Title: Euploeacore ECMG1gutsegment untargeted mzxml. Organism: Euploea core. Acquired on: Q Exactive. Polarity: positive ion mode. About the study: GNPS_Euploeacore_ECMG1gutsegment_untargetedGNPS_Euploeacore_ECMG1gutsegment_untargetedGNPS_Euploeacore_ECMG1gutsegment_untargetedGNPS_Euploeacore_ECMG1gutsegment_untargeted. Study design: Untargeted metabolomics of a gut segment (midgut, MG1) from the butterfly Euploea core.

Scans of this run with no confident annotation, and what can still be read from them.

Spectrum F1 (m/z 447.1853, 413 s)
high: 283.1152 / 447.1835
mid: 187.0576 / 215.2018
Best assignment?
Candidate ion formulas, none certain: C25H27N4O2S+ (score 0.32, explains 89%).

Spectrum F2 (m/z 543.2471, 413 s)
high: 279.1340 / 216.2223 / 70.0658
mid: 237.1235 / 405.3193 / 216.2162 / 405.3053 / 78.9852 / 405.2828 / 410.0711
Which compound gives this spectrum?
Small ions: 70.0658 C4H8N+. Commonly read as 70.0658 (proline immonium), though other structures fit.

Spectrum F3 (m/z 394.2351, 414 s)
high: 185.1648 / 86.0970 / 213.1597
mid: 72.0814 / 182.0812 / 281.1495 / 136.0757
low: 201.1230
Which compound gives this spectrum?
[M+H]+ of C20H31N3O5; a weak lead is Leu-Val-Tyr, CC(C)CC(N)C(=O)NC(C(=O)NC(Cc1ccc(O)cc1)C(=O)O)C(C)C or something close to it. Class: Polypeptides.
Assigned peaks: 72.0814 C4H10N+; 86.0970 C5H12N+; 136.0757 C8H10NO+; 182.0812 C9H12NO3+; 185.1648 C10H21N2O+; 201.1230 C9H17N2O3+; 213.1597 C11H21N2O2+; 281.1495 C14H21N2O4+
Candidates for C20H31N3O5 [M+H]+, with the chance of each: Leu-Val-Tyr, CC(C)CC(N)C(=O)NC(C(=O)NC(Cc1ccc(O)cc1)C(=O)O)C(C)C 0.41; Ile-Val-Tyr, CCC(C)C(N)C(=O)NC(C(=O)NC(Cc1ccc(O)cc1)C(=O)O)C(C)C 0.12; something else 0.47

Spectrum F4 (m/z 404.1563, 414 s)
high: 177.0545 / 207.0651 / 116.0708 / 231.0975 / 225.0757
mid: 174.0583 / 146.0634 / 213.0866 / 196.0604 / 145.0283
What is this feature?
Ion formula probably C17H26NO10+.
Assigned peaks: 145.0283 C9H5O2+; 177.0545 C10H9O3+; 196.0604 C9H10NO4+; 207.0651 C11H11O4+; 225.0757 C11H13O5+

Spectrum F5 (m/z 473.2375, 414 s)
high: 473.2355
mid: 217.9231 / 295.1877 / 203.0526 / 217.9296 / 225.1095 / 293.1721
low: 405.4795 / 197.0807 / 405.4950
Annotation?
Unknown.

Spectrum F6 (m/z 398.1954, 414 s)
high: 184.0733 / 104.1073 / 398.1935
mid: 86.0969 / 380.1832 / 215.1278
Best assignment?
C16H33NO8P+; most likely C16H32NO8P as [M+H]+. No structure assigned. Class: Glycerophospholipids.
Assigned peaks: 86.0969 C5H12N+; 104.1073 C5H14NO+; 184.0733 C5H15NO4P+; 215.1278 C11H19O4+; 380.1832 C16H31NO7P+; 398.1935 C16H33NO8P+ precursor
Candidates for C16H32NO8P [M+H]+, with the chance of each: CCCC(=O)OCC(COP(=O)([O-])OCC[N+](C)(C)C)OC(=O)CCC 0.16; CCCCCC(=O)OCC(COP(=O)([O-])OCC[N+](C)(C)C)OC(C)=O 0.07; something else 0.77

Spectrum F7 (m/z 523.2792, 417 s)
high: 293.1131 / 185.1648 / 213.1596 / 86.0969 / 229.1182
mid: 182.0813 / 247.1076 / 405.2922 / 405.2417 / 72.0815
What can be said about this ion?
Small ions: 86.0969 C5H12N+, 72.0815 C4H10N+. Commonly read as 86.0969 (leucine or isoleucine immonium), though other structures fit.

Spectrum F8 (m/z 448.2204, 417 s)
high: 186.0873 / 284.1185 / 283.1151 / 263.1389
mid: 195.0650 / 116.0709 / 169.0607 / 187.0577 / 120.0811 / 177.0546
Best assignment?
Ion formula probably C21H30N5O6+.
Assigned peaks: 116.0709 C5H10NO2+; 120.0811 C8H10N+; 169.0607 C7H9N2O3+; 177.0546 C10H9O3+; 186.0873 C7H12N3O3+; 195.0650 C10H11O4+; 263.1389 C14H19N2O3+; 284.1185 C19H14N3+
